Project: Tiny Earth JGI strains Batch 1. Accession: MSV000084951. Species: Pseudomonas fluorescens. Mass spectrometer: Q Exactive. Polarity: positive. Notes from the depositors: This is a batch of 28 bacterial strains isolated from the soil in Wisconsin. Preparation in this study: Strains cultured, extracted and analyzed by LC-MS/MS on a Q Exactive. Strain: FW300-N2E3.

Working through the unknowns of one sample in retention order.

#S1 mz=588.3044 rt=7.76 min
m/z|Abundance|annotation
70.0660|100|C4H8N+
120.0816|8|C8H10N+
166.0868|16|C9H12NO2+
169.1341|36|C9H17N2O+
197.1290|22|C10H17N2O2+
199.1084|9|C9H15N2O3+
209.0926|6|C10H13N2O3+
217.1340|7|C13H17N2O+
227.1033|14|C10H15N2O4+
229.1190|6|C10H17N2O4+
263.1397|34|C14H19N2O3+
326.1717|23|C15H24N3O5+
344.1824|20|C15H26N3O6+
588.3044|12|C29H42N5O8+ precursor
What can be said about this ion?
[M+H]+ of C29H41N5O8; a weak lead is CC(C)C(NC(=O)C1CCCN1)C(=O)NC(CCC(=O)O)C(=O)N1CCCC1C(=O)NC(Cc1ccccc1)C(=O)O or something close to it.
Structure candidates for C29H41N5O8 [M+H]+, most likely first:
CC(C)C(NC(=O)C1CCCN1)C(=O)NC(CCC(=O)O)C(=O)N1CCCC1C(=O)NC(Cc1ccccc1)C(=O)O (22%)
CC(C)C(N)C(=O)N1CCCC1C(=O)NC(CCC(=O)O)C(=O)N1CCCC1C(=O)NC(Cc1ccccc1)C(=O)O (in silico) (6%)
other (72%)

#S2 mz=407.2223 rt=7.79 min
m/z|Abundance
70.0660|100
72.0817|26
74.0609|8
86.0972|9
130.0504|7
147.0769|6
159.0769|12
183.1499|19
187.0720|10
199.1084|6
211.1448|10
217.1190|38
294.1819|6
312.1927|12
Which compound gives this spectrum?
Fragments with one fitting formula: 159.0769 C6H11N2O3+, 147.0769 C5H11N2O3+, 130.0504 C5H8NO3+, 86.0972 C5H12N+, 74.0609 C3H8NO+. Formula: undetermined. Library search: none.

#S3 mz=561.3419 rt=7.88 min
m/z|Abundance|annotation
70.0661|100|C4H8N+
72.0816|6|C4H10N+
84.0452|12|C4H6NO+
86.0972|19|C5H12N+
123.0560|25|C6H7N2O+
130.0504|19|C5H8NO3+
136.0763|12|C8H10NO+
147.0769|19|C5H11N2O3+
183.1500|28|C10H19N2O+
211.1452|7|C11H19N2O2+
229.1554|6|C11H21N2O3+
245.1141|7|C10H17N2O5+
248.1247|6|C9H18N3O5+
326.2079|7|C16H28N3O4+
Best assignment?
Ion C28H45N6O6+, likely [M+H]+ of C28H44N6O6; structure open.

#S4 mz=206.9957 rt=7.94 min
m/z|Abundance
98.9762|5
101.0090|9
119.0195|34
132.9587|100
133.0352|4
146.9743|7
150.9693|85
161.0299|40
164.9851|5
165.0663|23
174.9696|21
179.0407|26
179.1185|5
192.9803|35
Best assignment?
Likely inorganic or metal-containing ion. This scan alone may not settle the call.

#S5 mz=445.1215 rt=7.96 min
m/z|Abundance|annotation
70.0660|100|C4H8N+
72.0816|16|C4H10N+
73.0477|35|
84.0816|25|C5H10N+
86.0972|23|C5H12N+
91.0581|60|C4H11S+
120.0813|87|C8H10N+
129.1026|14|C6H13N2O+
149.0451|14|C5H9O5+
167.0558|32|
217.0981|15|C12H13N2O2+
262.1194|39|
319.1619|21|C18H25NO2S+•
359.0291|67|
What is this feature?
[M+K]+ of C20H26N2O5S; a weak lead is alacepril, CC(=O)SCC(C)C(=O)N1CCCC1C(=O)NC(Cc1ccccc1)C(=O)O or something close to it.
Structure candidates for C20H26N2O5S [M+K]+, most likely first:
alacepril, CC(=O)SCC(C)C(=O)N1CCCC1C(=O)NC(Cc1ccccc1)C(=O)O (59%)
other (41%)

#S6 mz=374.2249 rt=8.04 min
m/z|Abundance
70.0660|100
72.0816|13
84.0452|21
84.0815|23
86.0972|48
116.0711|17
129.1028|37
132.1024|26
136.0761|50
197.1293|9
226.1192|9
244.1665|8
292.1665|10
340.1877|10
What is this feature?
Fragments with one fitting formula: 136.0761 C8H10NO+, 132.1024 C6H14NO2+, 129.1028 C6H13N2O+, 116.0711 C5H10NO2+, 86.0972 C5H12N+, 84.0815 C5H10N+, 84.0452 C4H6NO+, 72.0816 C4H10N+. Often a marker: 136.0761 (tyrosine immonium), 86.0972 (leucine or isoleucine immonium), 84.0815 (lysine or pipecolate immonium); isomers are possible. Formula: undetermined. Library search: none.

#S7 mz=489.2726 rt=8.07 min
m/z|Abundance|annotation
70.0660|100|C4H8N+
72.0816|10|C4H10N+
84.0815|6|C5H10N+
86.0971|7|C5H12N+
116.0712|15|C5H10NO2+
120.0813|6|C8H10N+
136.0762|13|C8H10NO+
169.1339|13|C9H17N2O+
197.1290|8|C10H17N2O2+
217.1344|12|C13H17N2O+
233.1288|10|C13H17N2O2+
245.1139|69|C10H17N2O5+
261.1243|6|C14H17N2O3+
326.1718|7|C15H24N3O5+
What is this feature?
Ion formula probably C25H37N4O6+. The call may need more than this one scan.
Structure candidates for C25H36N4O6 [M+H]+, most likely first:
CC(C)CC(N)C(=O)N1CCCC1C(=O)NC(Cc1ccc(O)cc1)C(=O)N1CCCC1C(=O)O (20%)
CCC(C)C(N)C(=O)N1CCCC1C(=O)NC(Cc1ccc(O)cc1)C(=O)N1CCCC1C(=O)O (in silico) (3%)
other (77%)

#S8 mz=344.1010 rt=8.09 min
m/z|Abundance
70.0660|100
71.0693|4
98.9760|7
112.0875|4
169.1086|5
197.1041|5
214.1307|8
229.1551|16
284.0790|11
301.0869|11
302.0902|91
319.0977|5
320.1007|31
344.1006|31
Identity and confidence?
Losses from the precursor: C2H2O to 302.0902, C2H4O2 to 284.0790. Fragments with one fitting formula: 169.1086 C7H13N4O+. Formula: undetermined. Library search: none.

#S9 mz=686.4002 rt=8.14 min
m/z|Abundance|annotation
70.0661|100|C4H8N+
86.0972|8|C5H12N+
112.0876|28|C5H10N3+
140.0822|8|C6H10N3O+
155.0823|7|C7H11N2O2+
157.1089|11|C6H13N4O+
169.1088|39|C7H13N4O+
197.1041|30|C8H13N4O2+
229.1559|31|C11H21N2O3+
230.1135|8|
364.2175|6|
413.2314|7|C21H29N6O3+
469.4212|5|
686.3995|61|C33H52N9O7+ precursor
Annotation?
[M+H]+ of C33H51N9O7; a weak lead is CCC(C)C(NC(=O)C1CCCN1C(=O)C(Cc1ccccc1)NC(=O)C1CCCN1C(=O)CNC(=O)C(N)CCCNC(=N)N)C(=O)O or something close to it.
Structure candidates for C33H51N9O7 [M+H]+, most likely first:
CCC(C)C(NC(=O)C1CCCN1C(=O)C(Cc1ccccc1)NC(=O)C1CCCN1C(=O)CNC(=O)C(N)CCCNC(=N)N)C(=O)O (57%)
other (43%)

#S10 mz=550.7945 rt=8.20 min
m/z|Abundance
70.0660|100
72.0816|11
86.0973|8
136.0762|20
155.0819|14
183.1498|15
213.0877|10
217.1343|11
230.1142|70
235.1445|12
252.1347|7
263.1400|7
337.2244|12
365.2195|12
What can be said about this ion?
Fragments with one fitting formula: 155.0819 C7H11N2O2+, 136.0762 C8H10NO+, 86.0973 C5H12N+. Often a marker: 136.0762 (tyrosine immonium); isomers are possible. Formula: undetermined. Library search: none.

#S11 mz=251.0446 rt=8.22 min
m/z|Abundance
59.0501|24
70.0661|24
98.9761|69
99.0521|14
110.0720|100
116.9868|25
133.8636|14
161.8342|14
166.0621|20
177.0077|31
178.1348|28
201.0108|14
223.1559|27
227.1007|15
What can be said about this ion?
Fragments with one fitting formula: 110.0720 C5H8N3+. Often a marker: 110.0720 (histidine immonium); isomers are possible. Formula: undetermined. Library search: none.

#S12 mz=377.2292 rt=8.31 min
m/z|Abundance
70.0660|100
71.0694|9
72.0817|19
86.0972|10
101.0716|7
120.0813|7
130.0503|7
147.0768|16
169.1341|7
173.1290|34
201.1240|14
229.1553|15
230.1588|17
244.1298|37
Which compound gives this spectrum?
Fragments with one fitting formula: 173.1290 C8H17N2O2+, 169.1341 C9H17N2O+, 147.0768 C5H11N2O3+, 130.0503 C5H8NO3+, 120.0813 C8H10N+, 101.0716 C4H9N2O+, 86.0972 C5H12N+. Formula: undetermined. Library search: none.

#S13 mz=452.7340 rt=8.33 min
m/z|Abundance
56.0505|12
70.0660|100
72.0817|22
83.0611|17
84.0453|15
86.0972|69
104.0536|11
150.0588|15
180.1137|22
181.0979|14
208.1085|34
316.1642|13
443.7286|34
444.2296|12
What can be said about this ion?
Fragments with one fitting formula: 86.0972 C5H12N+, 83.0611 C4H7N2+. Often a marker: 86.0972 (leucine or isoleucine immonium); isomers are possible. Formula: undetermined. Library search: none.

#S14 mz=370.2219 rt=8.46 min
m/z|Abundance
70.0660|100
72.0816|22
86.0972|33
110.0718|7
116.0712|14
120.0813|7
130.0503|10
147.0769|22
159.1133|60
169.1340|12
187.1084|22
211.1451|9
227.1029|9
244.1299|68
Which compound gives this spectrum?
Fragments with one fitting formula: 169.1340 C9H17N2O+, 159.1133 C7H15N2O2+, 147.0769 C5H11N2O3+, 130.0503 C5H8NO3+, 120.0813 C8H10N+, 116.0712 C5H10NO2+, 110.0718 C5H8N3+, 86.0972 C5H12N+. Often a marker: 86.0972 (leucine or isoleucine immonium); isomers are possible. Formula: undetermined. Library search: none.

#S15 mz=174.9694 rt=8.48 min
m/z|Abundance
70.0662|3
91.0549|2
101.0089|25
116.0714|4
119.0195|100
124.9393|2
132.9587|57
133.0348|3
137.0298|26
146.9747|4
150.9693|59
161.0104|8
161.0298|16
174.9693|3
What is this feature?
Probably not a sample metabolite as such: iron adduct ion, FeC4H7O4+.

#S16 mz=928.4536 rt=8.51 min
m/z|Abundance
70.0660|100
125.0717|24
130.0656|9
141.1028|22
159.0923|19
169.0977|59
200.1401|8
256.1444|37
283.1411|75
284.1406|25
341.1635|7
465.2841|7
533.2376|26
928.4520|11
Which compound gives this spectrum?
Fragments with one fitting formula: 169.0977 C8H13N2O2+, 159.0923 C10H11N2+, 141.1028 C7H13N2O+, 130.0656 C9H8N+, 125.0717 C6H9N2O+. Often a marker: 159.0923 (tryptophan immonium); isomers are possible. Formula: undetermined. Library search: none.

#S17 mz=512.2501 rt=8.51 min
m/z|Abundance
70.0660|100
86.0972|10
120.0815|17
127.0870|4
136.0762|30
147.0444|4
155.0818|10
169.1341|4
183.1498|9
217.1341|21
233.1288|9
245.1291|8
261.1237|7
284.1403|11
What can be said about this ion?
Fragments with one fitting formula: 155.0818 C7H11N2O2+, 136.0762 C8H10NO+, 120.0815 C8H10N+, 86.0972 C5H12N+. Often a marker: 136.0762 (tyrosine immonium), 120.0815 (phenylalanine immonium); isomers are possible. Formula: undetermined. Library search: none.

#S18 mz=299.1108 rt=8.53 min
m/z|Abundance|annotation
69.0344|8|C4H5O+
70.0659|1|
83.0500|3|C5H7O+
85.0292|2|C4H5O2+
107.0860|4|C8H11+
111.0446|1|C6H7O2+
121.0654|2|C8H9O+
127.0372|4|C4H8NaO3+
129.0551|4|C6H9O3+
135.0810|9|C9H11O+
147.0656|2|C6H11O4+ (piece *CC(=O)OC(C)CC(=O)O)
195.0635|17|C8H12NaO4+
213.0741|27|C8H14NaO5+ (C4H6O2 lost)
299.1110|100|C12H20NaO7+ precursor
Annotation?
Likely 3R-[3R-(3R-Hydroxybutyryloxy)-butyryloxy)buteric acid, CC(O)CC(=O)OC(C)CC(=O)OC(C)CC(=O)O (C12H20O7, [M+Na]+).
Structure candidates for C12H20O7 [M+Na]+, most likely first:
3R-[3R-(3R-Hydroxybutyryloxy)-butyryloxy)buteric acid, CC(O)CC(=O)OC(C)CC(=O)OC(C)CC(=O)O (71%)
other (29%)

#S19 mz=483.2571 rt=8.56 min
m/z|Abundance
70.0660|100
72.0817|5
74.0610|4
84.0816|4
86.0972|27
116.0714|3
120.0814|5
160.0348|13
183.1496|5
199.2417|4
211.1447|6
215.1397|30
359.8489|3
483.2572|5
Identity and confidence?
Fragments with one fitting formula: 120.0814 C8H10N+, 86.0972 C5H12N+. Often a marker: 86.0972 (leucine or isoleucine immonium); isomers are possible. Formula: undetermined. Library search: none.

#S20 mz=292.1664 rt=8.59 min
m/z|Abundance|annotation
72.0816|50|C4H10N+
89.1081|17|C4H13N2+
98.0608|12|C5H8NO+
98.0971|39|C6H12N+
115.1236|15|C6H15N2+
121.0290|46|C7H5O2+
155.1183|12|C8H15N2O+
172.1450|18|C8H18N3O+
176.0712|41|C10H10NO2+
177.0666|7|C9H9N2O2+
204.0661|9|C11H10NO3+ (C4H12N2 lost)
274.1556|8|C15H20N3O2+ (H2O lost)
275.1396|22|C15H19N2O3+ (NH3 lost)
292.1662|100|C15H22N3O3+ precursor
Identity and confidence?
Ion C15H22N3O3+, likely [M+H]+ of C15H21N3O3; structure open.
Structure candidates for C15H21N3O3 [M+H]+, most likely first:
CC1OC(c2ccccc2O)=NC1C(=O)NCCCCN (in silico) (10%)
other (90%)

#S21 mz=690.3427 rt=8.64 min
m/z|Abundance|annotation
70.0660|100|C4H8N+
72.0817|11|C4H10N+
84.0451|10|C4H6NO+
104.0535|13|C4H10NS+
110.0719|19|C5H8N3+
115.0872|9|C5H11N2O+
120.0813|26|C8H10N+
195.1135|9|C10H15N2O2+
226.1191|17|C10H16N3O3+
229.1553|12|C11H21N2O3+
235.1197|11|C11H15N4O2+
269.1071|16|
331.1615|10|
428.2153|21|
What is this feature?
Ion formula probably C30H52N5O11S+. The call may need more than this one scan.

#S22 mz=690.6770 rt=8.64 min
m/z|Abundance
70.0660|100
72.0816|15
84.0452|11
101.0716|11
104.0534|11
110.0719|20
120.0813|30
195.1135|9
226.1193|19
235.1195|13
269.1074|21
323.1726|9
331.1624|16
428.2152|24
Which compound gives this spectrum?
Fragments with one fitting formula: 120.0813 C8H10N+, 110.0719 C5H8N3+, 101.0716 C4H9N2O+, 84.0452 C4H6NO+. Often a marker: 120.0813 (phenylalanine immonium), 110.0719 (histidine immonium); isomers are possible. Formula: undetermined. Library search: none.

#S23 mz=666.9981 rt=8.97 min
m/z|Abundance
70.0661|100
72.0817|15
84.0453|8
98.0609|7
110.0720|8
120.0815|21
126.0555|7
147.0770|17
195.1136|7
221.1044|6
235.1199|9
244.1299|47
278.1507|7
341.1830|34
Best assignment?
Fragments with one fitting formula: 147.0770 C5H11N2O3+, 126.0555 C6H8NO2+, 120.0815 C8H10N+, 110.0720 C5H8N3+, 98.0609 C5H8NO+, 84.0453 C4H6NO+. Often a marker: 120.0815 (phenylalanine immonium); isomers are possible. Formula: undetermined. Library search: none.

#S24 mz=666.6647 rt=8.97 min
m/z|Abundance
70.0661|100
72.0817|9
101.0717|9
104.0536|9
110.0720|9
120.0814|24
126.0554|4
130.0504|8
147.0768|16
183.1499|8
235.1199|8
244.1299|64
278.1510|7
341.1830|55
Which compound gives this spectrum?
Fragments with one fitting formula: 147.0768 C5H11N2O3+, 130.0504 C5H8NO3+, 120.0814 C8H10N+, 110.0720 C5H8N3+, 101.0717 C4H9N2O+. Often a marker: 120.0814 (phenylalanine immonium); isomers are possible. Formula: undetermined. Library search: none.

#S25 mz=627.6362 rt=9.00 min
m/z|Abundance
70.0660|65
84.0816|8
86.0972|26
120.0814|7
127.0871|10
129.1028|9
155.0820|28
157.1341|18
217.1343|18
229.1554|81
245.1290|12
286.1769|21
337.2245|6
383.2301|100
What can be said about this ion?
Fragments with one fitting formula: 157.1341 C8H17N2O+, 155.0820 C7H11N2O2+, 129.1028 C6H13N2O+, 127.0871 C6H11N2O+, 120.0814 C8H10N+, 86.0972 C5H12N+, 84.0816 C5H10N+. Often a marker: 86.0972 (leucine or isoleucine immonium); isomers are possible. Formula: undetermined. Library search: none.

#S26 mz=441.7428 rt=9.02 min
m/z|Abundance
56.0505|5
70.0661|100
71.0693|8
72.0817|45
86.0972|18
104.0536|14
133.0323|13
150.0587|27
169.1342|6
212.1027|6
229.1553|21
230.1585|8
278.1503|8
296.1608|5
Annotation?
Fragments with one fitting formula: 169.1342 C9H17N2O+, 86.0972 C5H12N+. Often a marker: 86.0972 (leucine or isoleucine immonium); isomers are possible. Formula: undetermined. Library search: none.

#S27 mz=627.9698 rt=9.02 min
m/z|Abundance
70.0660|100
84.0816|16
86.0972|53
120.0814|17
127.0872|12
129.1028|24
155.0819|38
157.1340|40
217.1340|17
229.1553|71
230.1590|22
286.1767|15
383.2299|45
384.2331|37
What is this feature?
Fragments with one fitting formula: 157.1340 C8H17N2O+, 155.0819 C7H11N2O2+, 129.1028 C6H13N2O+, 127.0872 C6H11N2O+, 120.0814 C8H10N+, 86.0972 C5H12N+, 84.0816 C5H10N+. Often a marker: 120.0814 (phenylalanine immonium), 86.0972 (leucine or isoleucine immonium), 84.0816 (lysine or pipecolate immonium); isomers are possible. Formula: undetermined. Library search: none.

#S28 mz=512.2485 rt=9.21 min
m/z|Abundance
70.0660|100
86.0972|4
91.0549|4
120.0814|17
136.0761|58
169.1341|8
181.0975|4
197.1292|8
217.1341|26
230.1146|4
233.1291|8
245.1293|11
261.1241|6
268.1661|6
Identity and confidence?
Fragments with one fitting formula: 169.1341 C9H17N2O+, 136.0761 C8H10NO+, 120.0814 C8H10N+. Often a marker: 136.0761 (tyrosine immonium), 120.0814 (phenylalanine immonium); isomers are possible. Formula: undetermined. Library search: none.

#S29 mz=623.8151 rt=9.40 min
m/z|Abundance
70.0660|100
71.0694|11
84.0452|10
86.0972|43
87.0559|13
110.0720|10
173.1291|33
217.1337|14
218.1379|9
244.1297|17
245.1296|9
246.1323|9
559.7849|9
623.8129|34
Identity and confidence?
Fragments with one fitting formula: 173.1291 C8H17N2O2+, 110.0720 C5H8N3+, 87.0559 C3H7N2O+, 86.0972 C5H12N+, 84.0452 C4H6NO+. Often a marker: 86.0972 (leucine or isoleucine immonium); isomers are possible. Formula: undetermined. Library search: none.
